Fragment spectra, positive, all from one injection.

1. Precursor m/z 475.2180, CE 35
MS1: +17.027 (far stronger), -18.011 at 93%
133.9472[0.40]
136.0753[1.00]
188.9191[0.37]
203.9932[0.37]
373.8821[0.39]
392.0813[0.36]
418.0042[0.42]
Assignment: Ion formula probably C23H31N4O7+. This scan alone may not settle the call. Much of the strong signal is not assigned to this ion. tR 5.1 min.

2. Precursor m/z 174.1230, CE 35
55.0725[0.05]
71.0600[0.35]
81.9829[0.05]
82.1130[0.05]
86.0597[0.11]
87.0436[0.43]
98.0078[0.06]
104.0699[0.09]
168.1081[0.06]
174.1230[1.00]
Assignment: C7H16N3O2+; most likely C7H15N3O2 as [M+H]+. No structure assigned. tR 5.2 min.
Structure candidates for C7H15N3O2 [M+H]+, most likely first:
  4-[[amino(dimethylamino)methylidene]amino]butanoic acid, CN(C)C(N)=NCCCC(=O)O: 0.13
  none of these: 0.87
Peak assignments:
  174.1230 C7H16N3O2+ precursor
  104.0699 C4H10NO2+ loss of C3H6N2
  87.0436 C4H7O2+ loss of C3H9N3
  86.0597 C4H8NO+ loss of C3H8N2O
  71.0600 C3H7N2+ loss of C4H9NO2

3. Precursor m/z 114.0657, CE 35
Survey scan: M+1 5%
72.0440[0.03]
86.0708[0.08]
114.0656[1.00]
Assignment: The ion is C4H8N3O+. Possibly formed in the source. tR 5.2 min.
Peak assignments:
  114.0656 C4H8N3O+ precursor
  86.0708 C3H8N3+ loss of CO
  72.0440 C3H6NO+ loss of CH2N2

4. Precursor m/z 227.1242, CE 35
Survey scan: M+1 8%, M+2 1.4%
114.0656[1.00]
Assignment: The ion is C8H15N6O2+. tR 5.2 min.
Peak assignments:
  114.0656 C4H8N3O+ loss of C4H7N3O

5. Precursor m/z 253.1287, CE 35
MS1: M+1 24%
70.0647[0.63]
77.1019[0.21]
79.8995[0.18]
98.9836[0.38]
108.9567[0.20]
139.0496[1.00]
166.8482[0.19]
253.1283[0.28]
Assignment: Ion formula probably C11H17N4O3+. Likely class: Carboxylic acids and derivatives. This scan alone may not settle the call. tR 5.2 min.
Structure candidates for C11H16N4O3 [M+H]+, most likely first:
  Cc1cc(NC(=O)CNC(=O)C2CCCN2)no1: 0.23
  none of these: 0.77
Peak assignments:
  253.1283 C11H17N4O3+ precursor
  139.0496 C6H7N2O2+ loss of C5H10N2O
  70.0647 C4H8N+ loss of C7H9N3O3

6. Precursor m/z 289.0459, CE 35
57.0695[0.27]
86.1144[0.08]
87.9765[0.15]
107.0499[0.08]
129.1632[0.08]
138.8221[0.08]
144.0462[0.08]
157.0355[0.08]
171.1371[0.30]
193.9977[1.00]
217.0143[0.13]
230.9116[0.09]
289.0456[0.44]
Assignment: No confident formula. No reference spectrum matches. tR 5.2 min.

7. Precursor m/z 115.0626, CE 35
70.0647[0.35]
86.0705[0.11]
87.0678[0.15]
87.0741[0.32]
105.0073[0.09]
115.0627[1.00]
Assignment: Mass differences fit CO to 87.0678. No confident formula. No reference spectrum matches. The spectrum may be mixed. tR 5.2 min.

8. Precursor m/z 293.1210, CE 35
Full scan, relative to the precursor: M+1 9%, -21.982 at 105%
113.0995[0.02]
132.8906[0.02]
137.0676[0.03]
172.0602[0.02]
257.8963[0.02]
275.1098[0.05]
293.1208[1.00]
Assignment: Ion formula probably C11H18N4NaO4+. This scan alone may not settle the call. tR 5.2 min.
Peak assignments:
  293.1208 C11H18N4NaO4+ precursor
  275.1098 C11H16N4NaO3+ loss of H2O
  172.0602 C7H10NO4+ loss of C4H8N3Na
  137.0676 C5H10N2NaO+ loss of C6H8N2O3

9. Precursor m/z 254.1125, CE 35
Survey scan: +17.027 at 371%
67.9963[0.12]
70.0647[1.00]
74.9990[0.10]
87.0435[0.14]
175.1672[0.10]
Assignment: Ion formula probably C11H16N3O4+. tR 5.2 min.
Peak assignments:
  87.0435 C4H7O2+ loss of C7H9N3O2
  70.0647 C4H8N+ loss of C7H8N2O4

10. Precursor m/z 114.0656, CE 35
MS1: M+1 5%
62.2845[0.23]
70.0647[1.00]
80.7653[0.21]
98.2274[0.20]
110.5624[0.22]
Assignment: The ion is C4H8N3O+. This scan alone may not settle the call. tR 5.2 min.

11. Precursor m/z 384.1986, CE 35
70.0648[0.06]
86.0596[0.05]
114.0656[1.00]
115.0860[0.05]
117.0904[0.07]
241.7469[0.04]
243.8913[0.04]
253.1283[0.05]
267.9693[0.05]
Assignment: No confident formula. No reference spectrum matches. tR 5.2 min.

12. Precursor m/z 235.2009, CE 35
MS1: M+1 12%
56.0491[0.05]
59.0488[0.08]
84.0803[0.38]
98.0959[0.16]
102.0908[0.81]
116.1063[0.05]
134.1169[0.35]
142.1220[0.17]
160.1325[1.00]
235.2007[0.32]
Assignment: Tentatively 1-[2-[bis(2-hydroxypropyl)amino]ethylamino]propan-2-ol, CC(O)CNCCN(CC(C)O)CC(C)O (C11H26N2O3, [M+H]+). tR 5.3 min.
Structure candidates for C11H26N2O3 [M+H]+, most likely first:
  1-[2-[bis(2-hydroxypropyl)amino]ethylamino]propan-2-ol, CC(O)CNCCN(CC(C)O)CC(C)O: 0.60
  none of these: 0.40
Peak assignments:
  235.2007 C11H27N2O3+ precursor
  160.1325 C8H18NO2+ loss of C3H9NO
  142.1220 C8H16NO+ loss of C3H11NO2
  134.1169 C6H16NO2+ loss of C5H11NO
  116.1063 C6H14NO+ loss of C5H13NO2
  102.0908 C5H12NO+ loss of C6H15NO2
  98.0959 C6H12N+ loss of C5H15NO3
  84.0803 C5H10N+ loss of C6H17NO3
  59.0488 C3H7O+ loss of C8H20N2O2
  56.0491 C3H6N+ loss of C8H21NO3

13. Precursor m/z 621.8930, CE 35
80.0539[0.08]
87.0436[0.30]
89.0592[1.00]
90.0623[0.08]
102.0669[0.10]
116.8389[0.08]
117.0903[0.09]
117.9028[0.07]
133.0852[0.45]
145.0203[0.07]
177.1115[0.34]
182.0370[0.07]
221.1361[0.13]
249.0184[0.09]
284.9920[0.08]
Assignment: No confident formula. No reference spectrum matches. The spectrum may be mixed. tR 5.3 min.

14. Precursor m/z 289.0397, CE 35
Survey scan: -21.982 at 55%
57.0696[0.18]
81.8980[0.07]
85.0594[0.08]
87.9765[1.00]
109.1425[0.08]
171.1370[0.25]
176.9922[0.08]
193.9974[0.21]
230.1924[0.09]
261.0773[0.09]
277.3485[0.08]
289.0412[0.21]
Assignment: No confident formula. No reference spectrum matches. tR 5.3 min.

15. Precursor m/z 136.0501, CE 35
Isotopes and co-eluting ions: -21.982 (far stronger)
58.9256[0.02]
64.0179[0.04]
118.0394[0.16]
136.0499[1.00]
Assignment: C6H6N3O+; most likely C6H5N3O as [M+H]+. No structure assigned. tR 5.3 min.
Structure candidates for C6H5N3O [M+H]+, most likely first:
  (1-hydroxy-4-pyridinylidene)cyanamide, N#CN=c1ccn(O)cc1: 0.37
  1H-Imidazo[4,5-c]pyridin-4-ol, O=c1[nH]ccc2[nH]cnc12: 0.07
  1H-[1,2]oxazolo[4,3-c]pyridin-4-imine, N=c1nccc2[nH]occ1-2: 0.07
  none of these: 0.49
Peak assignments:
  136.0499 C6H6N3O+ precursor
  118.0394 C6H4N3+ loss of H2O
  64.0179 C4H2N+ loss of C2H4N2O

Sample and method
Sample origin: Homo sapiens
Instrument: Obitrap ID-X Tribrid
Run details: decomposition stage: Fresh; time: 2-10 days (fresh, pre-placement); clinical group: deceased body donor; material: tibial bone; method: HILIC, positive ESI, metabolomics
Title: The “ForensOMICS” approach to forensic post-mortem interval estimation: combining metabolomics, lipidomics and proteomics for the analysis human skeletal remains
